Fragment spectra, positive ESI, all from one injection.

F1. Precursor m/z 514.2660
141.0197 (8, C6H5O4+), 165.0918 (100, C10H13O2+), 166.0951 (13), 167.0714 (27, C9H11O3+), 281.1441 (10), 299.1542 (7), 317.1651 (4), 321.2042 (5), 335.2225 (7, C20H31O4+)
ID: Ion C25H40NO10+, likely [M+NH4]+ of C25H36O10; structure open. This scan alone may not settle the call. (p = 0.90). Observed at 4.7 min.
Structure candidates for C25H36O10 [M+NH4]+, most likely first: alpha-CMBHC glucuronide, Cc1c(C)c2c(c(C)c1OC1OC(C(=O)O)C(O)C(O)C1O)CCC(C)(CCCC(C)C(=O)O)O2: 0.22; not listed: 0.78

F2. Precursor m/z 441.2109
119.0897 (5), 133.1004 (5), 135.0780 (4, C7H12NaO+), 147.1162 (7), 149.0962 (4, C10H13O+), 159.1179 (6, C12H15+), 199.0187 (9), 207.1760 (7, C14H23O+), 209.1189 (13, C12H17O3+), 217.0318 (6, C6H10NaO7+), 219.1454 (5), 247.1704 (6, C16H23O2+), 251.1304 (5), 263.1632 (11, C14H24NaO3+), 264.1630 (5), 265.1780 (100, C14H26NaO3+), 266.1839 (16), 367.1410 (5), 438.2466 (6), 439.1878 (5), 439.2399 (5), 441.2057 (12)
ID: Tentative composition C20H34NaO9+. (p = 0.79). Observed at 4.7 min.

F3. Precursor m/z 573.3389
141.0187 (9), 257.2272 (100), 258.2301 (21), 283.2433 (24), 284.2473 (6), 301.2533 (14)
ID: Ranked ion formulas (unconfirmed): C28H49N2O10+, score 0.16. Observed at 4.8 min.

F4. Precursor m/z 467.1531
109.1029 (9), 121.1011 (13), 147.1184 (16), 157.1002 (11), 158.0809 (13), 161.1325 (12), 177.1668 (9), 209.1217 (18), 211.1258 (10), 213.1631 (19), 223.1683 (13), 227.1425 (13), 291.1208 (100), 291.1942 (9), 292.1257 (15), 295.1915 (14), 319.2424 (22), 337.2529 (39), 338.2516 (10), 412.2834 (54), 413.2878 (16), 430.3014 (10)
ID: Ion C20H28NaO11+, likely [M+Na]+ of C20H28O11; structure open. Observed at 4.8 min.

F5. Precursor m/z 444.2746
95.0856 (7, C7H11+), 109.1016 (9, C8H13+), 151.1121 (10, C10H15O+), 155.0844 (11), 157.1021 (8, C12H13+), 159.1205 (8), 173.0960 (10, C12H13O+), 197.1305 (7), 209.1214 (100, C15H15N+•), 210.1348 (12, C8H20NO5+), 227.1446 (19, C16H19O+), 251.1310 (15, C17H17NO+•), 265.1790 (19), 293.1927 (10), 315.2127 (8, C24H27+), 333.2204 (30), 334.2245 (10), 351.2318 (15, C24H31O2+), 367.1431 (8), 408.2556 (7, C26H34NO3+), 426.2641 (18, C26H36NO4+), 427.2632 (7)
ID: Tentative composition C26H38NO5+. (p = 0.76). Observed at 4.8 min.

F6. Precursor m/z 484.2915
109.1023 (4, C8H13+), 135.1171 (7, C10H15+), 141.0192 (14, C6H5O4+), 145.1014 (11, C11H13+), 147.1175 (8, C11H15+), 149.1314 (4), 159.1176 (5, C12H15+), 161.1339 (7, C12H17+), 173.1342 (10), 199.1483 (8, C15H19+), 213.1644 (5, C16H21+), 215.1795 (13, C16H23+), 255.2118 (100, C19H27+), 256.2146 (20), 257.2191 (5), 273.2213 (40, C19H29O+), 274.2244 (10)
ID: [M+NH4]+ of C25H38O8; probably Androsterone glucuronide, CC12CCC3C(CCC4CC(OC5OC(C(=O)O)C(O)C(O)C5O)CCC43C)C1CCC2=O or a near isomer. Class: Steroids and steroid derivatives. (p = 0.74). Observed at 4.8 min.
Structure candidates for C25H38O8 [M+NH4]+, most likely first: Androsterone glucuronide, CC12CCC3C(CCC4CC(OC5OC(C(=O)O)C(O)C(O)C5O)CCC43C)C1CCC2=O: 0.74; 5alpha-dihydrotestosterone 17-O-(beta-glucuronate), CC12CCC(=O)CC1CCC1C2CCC2(C)C(OC3OC(C(=O)O)C(O)C(O)C3O)CCC12: 0.05; not listed: 0.21

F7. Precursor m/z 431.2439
105.0704 (9, C8H9+), 107.0866 (9, C8H11+), 117.0707 (6, C9H9+), 119.0867 (8, C9H11+), 121.1017 (7, C9H13+), 131.0856 (6, C10H11+), 133.1009 (10, C10H13+), 135.1178 (7, C10H15+), 145.1021 (59, C11H13+), 146.1058 (6), 147.1174 (34, C11H15+), 149.1336 (5, C11H17+), 159.1180 (24, C12H15+), 161.1341 (43, C12H17+), 162.1366 (7), 173.1338 (8, C13H17+), 185.1336 (5, C14H17+), 199.1494 (10, C15H19+), 255.2120 (100, C19H27+), 256.2157 (25), 273.2240 (7), 431.2432 (7, C25H35O6+ precursor)
ID: [M+H-2H2O]+ of C25H38O8; probably Androsterone glucuronide, CC12CCC3C(CCC4CC(OC5OC(C(=O)O)C(O)C(O)C5O)CCC43C)C1CCC2=O or a near isomer. (p = 0.82). Observed at 4.9 min.
Structure candidates for C25H38O8 [M+H-2H2O]+, most likely first: Androsterone glucuronide, CC12CCC3C(CCC4CC(OC5OC(C(=O)O)C(O)C(O)C5O)CCC43C)C1CCC2=O: 0.82; 5alpha-dihydrotestosterone 17-O-(beta-glucuronate), CC12CCC(=O)CC1CCC1C2CCC2(C)C(OC3OC(C(=O)O)C(O)C(O)C3O)CCC12: 0.06; not listed: 0.12

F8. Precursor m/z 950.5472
141.0185 (15, C6H5O4+), 159.0303 (6, C6H7O5+), 177.0392 (9, C6H9O6+), 199.0215 (7), 217.0334 (7), 255.2114 (39, C19H27+), 256.2145 (13), 273.2215 (100, C19H29O+), 274.2237 (11), 291.2312 (35), 292.2350 (5), 311.2211 (6), 313.2152 (8), 431.2415 (15), 432.2526 (4), 449.2509 (5, C32H33O2+), 480.2307 (4, C17H38NO14+), 484.2885 (7, C32H38NO3+), 487.2496 (9, C31H35O5+), 489.2471 (62, C37H31N+•), 490.2481 (7), 511.2409 (4, C22H39O13+)
ID: [2M+NH4]+ of C25H38O8; probably Androsterone glucuronide, CC12CCC3C(CCC4CC(OC5OC(C(=O)O)C(O)C(O)C5O)CCC43C)C1CCC2=O or a near isomer. Another ion of the same compound would help confirm this. (p = 0.75). Observed at 4.9 min.

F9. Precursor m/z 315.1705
84.0812 (6, C5H10N+), 85.0295 (7, C4H5O2+), 144.0801 (17), 156.0825 (5), 182.0966 (4, C13H12N+), 210.1284 (100, C15H16N+), 211.1312 (14), 228.1390 (7, C15H18NO+), 273.1597 (22, C16H21N2O2+), 315.1705 (4, C18H23N2O3+ precursor)
ID: Tentative composition C18H23N2O3+. (p = 0.59). Observed at 4.9 min.

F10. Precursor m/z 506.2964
95.0855 (14, C7H11+), 121.1013 (20, C9H13+), 135.1177 (20, C10H15+), 141.0191 (26, C6H5O4+), 147.1165 (28, C11H15+), 149.1331 (21, C11H17+), 159.1162 (16), 163.1471 (11), 177.1273 (13, C12H17O+), 195.1384 (18, C12H19O2+), 255.2166 (11), 271.2428 (18, C20H31+), 277.2157 (35), 278.2209 (16), 279.2322 (38, C18H31O2+), 281.2276 (43, C21H29+), 293.2124 (24, C18H29O3+), 295.2254 (12), 299.2383 (100, C21H31O+), 317.2493 (23, C21H33O2+), 333.2043 (13), 335.2218 (13)
ID: Tentative composition C24H44NO10+. (p = 0.53). Observed at 5.0 min.

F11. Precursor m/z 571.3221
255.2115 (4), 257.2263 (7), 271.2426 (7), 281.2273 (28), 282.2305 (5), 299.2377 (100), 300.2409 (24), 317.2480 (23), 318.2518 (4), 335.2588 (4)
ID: Ranked ion formulas (unconfirmed): C32H47N2O5S+, score 0.12. Observed at 5.0 min.

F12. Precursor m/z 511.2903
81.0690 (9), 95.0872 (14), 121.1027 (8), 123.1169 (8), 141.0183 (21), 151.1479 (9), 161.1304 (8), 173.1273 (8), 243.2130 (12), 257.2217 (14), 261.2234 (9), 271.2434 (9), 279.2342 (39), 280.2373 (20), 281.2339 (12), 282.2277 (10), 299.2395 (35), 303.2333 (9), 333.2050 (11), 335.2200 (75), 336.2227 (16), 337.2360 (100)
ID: Tentative composition C27H43O9+. This scan alone may not settle the call. Observed at 5.0 min.

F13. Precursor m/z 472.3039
141.0168 (5, C4H6NaO4+), 199.1509 (5), 277.2189 (5), 295.1872 (14), 295.2237 (5), 296.2349 (4, C19H31NNa+), 297.2041 (4, C15H30NaO4+), 411.2065 (5), 454.2941 (55, C26H41NNaO4+), 455.2930 (17), 470.2892 (6), 472.3030 (100, C26H43NNaO5+ precursor)
ID: [M+Na]+ of C26H43NO5; probably Glycoursodeoxycholic acid, CC(CCC(=O)NCC(=O)O)C1CCC2C3C(O)CC4CC(O)CCC4(C)C3CCC12C or a near isomer. Class: Steroids and steroid derivatives. This scan alone may not settle the call. (p = 0.75). Observed at 5.0 min.
Structure candidates for C26H43NO5 [M+Na]+, most likely first: Glycoursodeoxycholic acid, CC(CCC(=O)NCC(=O)O)C1CCC2C3C(O)CC4CC(O)CCC4(C)C3CCC12C: 0.20; Glycohyodeoxycholic acid, CC(CCC(=O)NCC(=O)O)C1CCC2C3CC(O)C4CC(O)CCC4(C)C3CCC12C: 0.06; glycodeoxycholic acid, CC(CCC(=O)NCC(=O)O)C1CCC2C3CCC4CC(O)CCC4(C)C3CC(O)C12C: 0.06; not listed: 0.68

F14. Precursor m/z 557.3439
109.1018 (4, C8H13+), 121.1014 (4, C9H13+), 135.1174 (8, C10H15+), 141.0189 (16, C6H5O4+), 149.1333 (11, C11H17+), 159.0298 (4, C6H7O5+), 161.1335 (4, C12H17+), 163.1483 (5, C12H19+), 175.1492 (13, C13H19+), 189.1647 (13, C14H21+), 203.1797 (12, C15H23+), 215.1799 (4, C16H23+), 229.1970 (4, C17H25+), 283.2432 (5, C21H31+), 285.2586 (100, C21H33+), 286.2621 (23)
ID: Ion C28H49N2O9+, likely [M+NH4]+ of C28H45NO9; structure open. (p = 0.76). Observed at 5.1 min.
Structure candidates for C28H45NO9 [M+NH4]+, most likely first: CC(OC1OC(C(=O)O)C(O)C(O)C1O)C1CCC2C3CCC4CC(OC(N)=O)CCC4(C)C3CCC12C (in silico): 0.07; CC(OC(N)=O)C1CCC2C3CCC4CC(OC5OC(C(=O)O)C(O)C(O)C5O)CCC4(C)C3CCC12C (in silico): 0.03; not listed: 0.90

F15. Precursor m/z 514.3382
95.0855 (5, C7H11+), 109.1015 (5, C8H13+), 121.1019 (7, C9H13+), 135.1171 (12, C10H15+), 141.0186 (28, C6H5O4+), 147.1156 (6), 149.1331 (15, C11H17+), 159.0293 (9, C6H7O5+), 161.1328 (7, C12H17+), 163.1498 (7), 175.1489 (22, C13H19+), 177.1642 (6, C13H21+), 189.1645 (12, C14H21+), 199.0209 (7), 203.1818 (13), 215.1799 (6, C16H23+), 259.2435 (6, C19H31+), 285.2582 (100, C21H33+), 286.2617 (25), 303.2676 (5), 335.2232 (5, C20H31O4+), 337.2361 (18)
ID: Tentatively Pregnanediol glucuronide, CC(O)C1CCC2C3CCC4CC(OC5OC(C(=O)O)C(O)C(O)C5O)CCC4(C)C3CCC12C or a related isomer (C27H44O8, [M+NH4]+). Class: Steroids and steroid derivatives. (p = 0.56). Observed at 5.1 min.
Structure candidates for C27H44O8 [M+NH4]+, most likely first: Pregnanediol glucuronide, CC(O)C1CCC2C3CCC4CC(OC5OC(C(=O)O)C(O)C(O)C5O)CCC4(C)C3CCC12C: 0.56; CC(O)C1CCC2C3CCC4CC(OC5C(O)OC(C(=O)O)C(O)C5O)CCC4(C)C3CCC12C: 0.04; CC1CC2CC(OC3OC(C(=O)O)C(O)C(O)C3O)CCC2(C)C2CCC3(C)C(CCC3(C)O)C12: 0.03; CC(OC1OC(C(=O)O)C(O)C(O)C1O)C1CCC2C3CCC4CC(O)CCC4(C)C3CCC12C (in silico): 0.03; not listed: 0.34

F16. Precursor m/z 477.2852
121.1036 (8), 133.1027 (7, C10H13+), 135.1190 (17), 145.1027 (9, C11H13+), 147.1173 (21, C11H15+), 149.1330 (15, C11H17+), 161.1318 (18), 163.1495 (8, C12H19+), 175.1481 (12, C13H19+), 187.1481 (9, C14H19+), 189.1633 (10), 201.1642 (16, C15H21+), 203.1787 (8), 227.1804 (9, C17H23+), 231.2113 (11, C17H27+), 243.2115 (7, C18H27+), 257.2274 (32, C19H29+), 283.2426 (100, C21H31+), 284.2463 (25), 301.1774 (9), 301.2528 (37, C21H33O+), 302.2574 (10)
ID: Tentative composition C27H41O7+. Class: Steroids and steroid derivatives. (p = 0.72). Observed at 5.2 min.

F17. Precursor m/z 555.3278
135.1174 (5, C10H15+), 141.0188 (12, C6H5O4+), 147.1186 (6), 149.1332 (6, C11H17+), 161.1323 (5, C12H17+), 173.1313 (5), 175.1494 (5, C13H19+), 187.1495 (5, C14H19+), 189.1629 (5), 201.1642 (7, C15H21+), 227.1800 (6, C17H23+), 257.2277 (13, C19H29+), 283.2430 (100, C21H31+), 284.2463 (30), 301.2526 (95, C21H33O+), 302.2549 (23), 319.2628 (11, C21H35O2+)
ID: Ion C28H47N2O9+, likely [M+NH4]+ of C28H43NO9; structure open. (p = 0.71). Observed at 5.2 min.
Structure candidates for C28H43NO9 [M+NH4]+, most likely first: CC(=O)C1CCC2C3CCC4CC(OC(=O)NC5OC(C(=O)O)C(O)C(O)C5O)CCC4(C)C3CCC12C (in silico): 0.13; not listed: 0.87

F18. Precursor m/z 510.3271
109.1011 (14, C8H13+), 123.1177 (20, C9H15+), 135.1180 (10, C10H15+), 141.0177 (28), 141.1284 (22, C9H17O+), 147.1159 (10), 155.1077 (10, C9H15O2+), 155.1441 (30, C10H19O+), 161.1336 (16, C12H17+), 165.1282 (11, C11H17O+), 179.1448 (9), 245.2271 (40, C18H29+), 253.2529 (19, C17H33O+), 263.2375 (41, C18H31O+), 264.2412 (14), 281.2489 (100, C18H33O2+), 282.2507 (20), 299.2581 (40, C18H35O3+), 300.2631 (13), 317.1771 (9), 335.1906 (15), 339.2516 (62)
ID: Ion C24H48NO10+, likely [M+NH4]+ of C24H44O10; structure open. This scan alone may not settle the call. (p = 0.81). Observed at 5.4 min.

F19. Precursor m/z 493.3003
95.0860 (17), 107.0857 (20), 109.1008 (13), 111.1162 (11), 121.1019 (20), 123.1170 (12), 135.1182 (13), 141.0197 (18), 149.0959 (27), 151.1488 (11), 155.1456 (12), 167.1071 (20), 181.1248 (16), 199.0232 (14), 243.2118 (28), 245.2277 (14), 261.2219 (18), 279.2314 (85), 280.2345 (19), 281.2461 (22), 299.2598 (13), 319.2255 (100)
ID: Tentative composition C24H45O10+. This scan alone may not settle the call. Observed at 5.4 min.

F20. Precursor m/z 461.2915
113.0220 (16), 141.0187 (60, C6H5O4+), 149.0609 (13, C9H9O2+), 163.0775 (7), 165.0916 (24, C10H13O2+), 189.0894 (9), 191.1065 (100, C12H15O2+), 192.1120 (16), 203.1056 (7), 205.1230 (92, C13H17O2+), 217.1233 (42, C14H17O2+), 231.1364 (12), 245.1540 (19, C16H21O2+), 253.1945 (15), 263.0957 (11), 269.1909 (18, C19H25O+), 271.2084 (7), 281.1039 (13, C14H17O6+), 287.2012 (43, C19H27O2+), 288.2055 (11), 299.1161 (14), 323.1285 (8)
ID: Tentative composition C27H41O6+. This scan alone may not settle the call. (p = 0.79). Observed at 5.5 min.

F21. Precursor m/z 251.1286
121.0276 (6), 135.0447 (43, C8H7O2+), 139.0396 (41, C7H7O3+), 153.0552 (52, C8H9O3+), 154.0587 (10), 209.1180 (100, C12H17O3+), 210.1231 (14)
ID: Ion C14H19O4+, likely [M+H]+ of C14H18O4; structure open. (p = 0.79). Observed at 5.5 min.

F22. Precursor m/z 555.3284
135.1170 (5, C10H15+), 147.1190 (5), 161.1334 (5, C12H17+), 201.1654 (4, C15H21+), 257.2279 (7, C19H29+), 283.2436 (91, C21H31+), 284.2457 (21), 301.2537 (100, C21H33O+), 302.2570 (25)
ID: Ion C28H47N2O9+, likely [M+NH4]+ of C28H43NO9; structure open. (p = 0.72). Observed at 5.6 min.
Structure candidates for C28H43NO9 [M+NH4]+, most likely first: CC(=O)C1CCC2C3CCC4CC(OC(=O)NC5OC(C(=O)O)C(O)C(O)C5O)CCC4(C)C3CCC12C (in silico): 0.13; not listed: 0.87

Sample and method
Sample origin: Homo sapiens
MS platform: maXis
Preparation in this study: Swabs extracted in 90% ethanol; samples injected in 50% MeOH with 1 uM sulfadimethoxine; C18 reversed-phase UHPLC on a Bruker maXis Impact, positive mode MS/MS.
Run details: clinical group: pregnant; treatment: before probiotic supplement; material: urine; method: C18 RP-UHPLC, positive, Bruker maXis Impact
Study: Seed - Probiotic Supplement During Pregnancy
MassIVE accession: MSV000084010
